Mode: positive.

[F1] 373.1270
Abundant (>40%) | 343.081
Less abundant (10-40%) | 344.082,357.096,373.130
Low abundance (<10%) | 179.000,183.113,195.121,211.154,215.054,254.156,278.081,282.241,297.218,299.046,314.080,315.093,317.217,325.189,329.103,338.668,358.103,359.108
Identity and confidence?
Ion C20H21O7+, likely [M+H]+ of C20H20O7; structure open. Confidence 0.80. RT = 284 s.
Peak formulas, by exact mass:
215.054: C9H11O6+
329.103: C18H17O6+
343.081: C18H15O7+
357.096: C19H17O7+
373.130: C20H21O7+ (precursor)

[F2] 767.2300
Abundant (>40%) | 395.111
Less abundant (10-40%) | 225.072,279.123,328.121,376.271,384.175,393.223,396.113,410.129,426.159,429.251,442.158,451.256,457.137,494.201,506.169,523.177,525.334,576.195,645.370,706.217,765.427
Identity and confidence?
Ion formula probably C40H40NaO14+. Confidence 0.70. RT = 299 s.
Peak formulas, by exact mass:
279.123: C15H19O5+
506.169: C30H27NaO6+•

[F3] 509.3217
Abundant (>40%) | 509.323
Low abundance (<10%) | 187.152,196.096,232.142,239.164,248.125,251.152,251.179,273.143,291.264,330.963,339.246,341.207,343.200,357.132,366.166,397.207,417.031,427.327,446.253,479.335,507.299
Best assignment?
Ion formula probably C30H46NaO5+. This scan alone may not settle the call. RT = 375 s

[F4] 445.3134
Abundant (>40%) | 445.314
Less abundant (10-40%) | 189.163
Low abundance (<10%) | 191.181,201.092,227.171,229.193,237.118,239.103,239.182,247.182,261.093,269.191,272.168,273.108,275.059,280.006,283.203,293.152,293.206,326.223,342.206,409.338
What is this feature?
Mass differences fit HCl to 409.338. No formula scored well. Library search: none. RT = 381 s

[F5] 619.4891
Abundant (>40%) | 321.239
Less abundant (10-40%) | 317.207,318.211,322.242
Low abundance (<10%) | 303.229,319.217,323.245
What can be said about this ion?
Ion formula probably C36H68NaO6+. Confidence 0.82. RT = 415 s.
Peak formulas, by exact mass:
317.207: C18H30NaO3+
321.239: C18H34NaO3+

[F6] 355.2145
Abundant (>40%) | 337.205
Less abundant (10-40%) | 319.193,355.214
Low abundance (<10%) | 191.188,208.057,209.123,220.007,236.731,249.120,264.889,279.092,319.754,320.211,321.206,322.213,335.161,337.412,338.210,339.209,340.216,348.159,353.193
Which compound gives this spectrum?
Mass differences fit H2O to 337.205, 2 H2O to 319.193. Ranked ion formulas (unconfirmed): C18H32N2O3P+, score 0.10. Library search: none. RT = 417 s

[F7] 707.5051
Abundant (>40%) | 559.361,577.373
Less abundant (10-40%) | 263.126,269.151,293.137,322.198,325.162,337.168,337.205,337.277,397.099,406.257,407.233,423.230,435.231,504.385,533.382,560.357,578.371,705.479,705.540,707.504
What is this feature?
No formula scored well. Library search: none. RT = 560 s

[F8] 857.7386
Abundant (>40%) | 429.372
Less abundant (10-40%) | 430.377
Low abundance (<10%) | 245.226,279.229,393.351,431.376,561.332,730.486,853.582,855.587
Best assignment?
Ion formula probably C58H97O4+. Likely class: Steroids and steroid derivatives. Confidence 0.83. RT = 569 s.
Peak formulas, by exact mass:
429.372: C29H49O2+

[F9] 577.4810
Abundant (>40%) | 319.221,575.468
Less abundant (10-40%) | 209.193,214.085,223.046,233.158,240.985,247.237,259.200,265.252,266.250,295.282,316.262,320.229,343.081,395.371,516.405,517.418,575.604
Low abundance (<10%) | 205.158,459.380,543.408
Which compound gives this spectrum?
Ion formula probably C36H65O5+. Much of the strong signal is not assigned to this ion. RT = 631 s

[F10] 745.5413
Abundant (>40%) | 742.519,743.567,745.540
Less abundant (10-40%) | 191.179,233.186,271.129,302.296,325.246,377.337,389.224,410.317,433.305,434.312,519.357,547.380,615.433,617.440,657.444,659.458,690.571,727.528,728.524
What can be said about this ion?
Mass differences fit H2O to 727.528. No formula scored well. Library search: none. RT = 677 s

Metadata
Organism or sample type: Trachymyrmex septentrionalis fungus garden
Mass spectrometer: maXis
Method: C18 reversed phase, ESI, maXis Q-TOF
Material: fungus garden
Extract: dichloromethane/methanol
Study: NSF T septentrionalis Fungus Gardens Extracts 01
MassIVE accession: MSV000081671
